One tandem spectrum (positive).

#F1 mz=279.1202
123.0421:6 149.0233:5[C8H5O3+] 165.0883:3[C8H14NaO2+] 191.1043:5[C10H16NaO2+ (loss of C3H4O3)] 219.1006:3[C11H16NaO3+ (loss of C2H4O2)] 221.1151:30[C11H18NaO3+ (loss of C2H2O2)] 238.1129:5 238.1439:2 261.1091:2 279.1204:100[C13H20NaO5+ (precursor)]
Interpretation: Ion formula probably C13H20NaO5+. Eluted at 10.6 min.

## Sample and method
Instrument: Q Exactive
Run type: blank
Method: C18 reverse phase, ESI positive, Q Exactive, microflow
Data set: 09182020 Mouse diet study microflow
Accession: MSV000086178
